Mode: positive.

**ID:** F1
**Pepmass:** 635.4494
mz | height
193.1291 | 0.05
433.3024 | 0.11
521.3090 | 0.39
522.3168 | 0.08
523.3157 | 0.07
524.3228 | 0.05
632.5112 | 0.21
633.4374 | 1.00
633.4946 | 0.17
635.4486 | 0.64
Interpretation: Ion formula probably C35H64NaO8+. Another ion of the same compound would help confirm this. Eluted at 10.2 min.

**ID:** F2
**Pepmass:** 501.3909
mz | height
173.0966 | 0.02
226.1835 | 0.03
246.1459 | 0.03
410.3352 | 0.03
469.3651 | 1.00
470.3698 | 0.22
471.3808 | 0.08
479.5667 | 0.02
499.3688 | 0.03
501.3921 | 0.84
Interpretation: Ion formula probably C30H54NaO4+. Class: Steroids and steroid derivatives. Confidence 0.59. Eluted at 10.2 min.
Peak formulas, by exact mass: 501.3921 C30H54NaO4+ (precursor) | 471.3808 C29H52NaO3+ (CH2O lost) | 469.3651 C29H50NaO3+ (CH4O lost)

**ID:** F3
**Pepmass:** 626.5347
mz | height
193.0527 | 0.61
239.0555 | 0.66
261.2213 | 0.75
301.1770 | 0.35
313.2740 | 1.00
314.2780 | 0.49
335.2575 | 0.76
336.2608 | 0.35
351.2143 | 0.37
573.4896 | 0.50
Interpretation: C37H72NO6+; most likely C37H68O6 as [M+NH4]+. No structure assigned. Eluted at 10.3 min.

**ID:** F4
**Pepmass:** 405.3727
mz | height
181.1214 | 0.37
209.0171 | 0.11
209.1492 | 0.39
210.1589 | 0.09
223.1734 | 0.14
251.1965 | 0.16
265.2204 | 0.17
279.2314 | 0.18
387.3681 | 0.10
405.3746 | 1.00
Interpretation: Ion formula probably C27H49O2+. Eluted at 10.3 min.

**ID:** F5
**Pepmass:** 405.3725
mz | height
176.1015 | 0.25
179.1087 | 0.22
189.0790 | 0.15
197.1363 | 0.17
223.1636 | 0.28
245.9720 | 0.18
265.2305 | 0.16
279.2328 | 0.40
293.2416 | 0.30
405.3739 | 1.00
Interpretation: Ion formula probably C27H49O2+. Some main peaks are unassigned, so the spectrum may be mixed. Eluted at 10.3 min.

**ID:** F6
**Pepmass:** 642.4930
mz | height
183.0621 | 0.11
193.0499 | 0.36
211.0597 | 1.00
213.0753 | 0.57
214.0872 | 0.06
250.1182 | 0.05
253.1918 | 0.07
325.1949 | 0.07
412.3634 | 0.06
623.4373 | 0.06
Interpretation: C36H68NO8+; most likely C36H64O8 as [M+NH4]+. No structure assigned. Another ion of the same compound would help confirm this. Confidence 0.73. Eluted at 10.4 min.
Peak formulas, by exact mass: 325.1949 C25H25+ | 213.0753 C10H13O5+ | 211.0597 C10H11O5+ | 193.0499 C10H9O4+

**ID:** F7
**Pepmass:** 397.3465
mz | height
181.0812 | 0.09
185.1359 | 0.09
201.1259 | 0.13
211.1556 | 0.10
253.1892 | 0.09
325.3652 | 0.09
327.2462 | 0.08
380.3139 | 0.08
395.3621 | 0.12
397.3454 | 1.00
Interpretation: Ion formula probably C28H45O+. This scan alone may not settle the call. Eluted at 10.4 min.

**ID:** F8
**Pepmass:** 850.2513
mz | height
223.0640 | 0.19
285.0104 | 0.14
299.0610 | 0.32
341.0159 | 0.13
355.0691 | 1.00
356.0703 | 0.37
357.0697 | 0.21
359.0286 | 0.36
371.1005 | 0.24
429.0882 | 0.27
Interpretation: Likely siloxane background ion. Confidence 0.95. Eluted at 10.5 min.

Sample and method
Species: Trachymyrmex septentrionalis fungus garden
Acquired on: maXis
Extract: dichloromethane/methanol
Material: fungus garden
Method: C18 reversed phase, ESI, maXis Q-TOF
Dataset: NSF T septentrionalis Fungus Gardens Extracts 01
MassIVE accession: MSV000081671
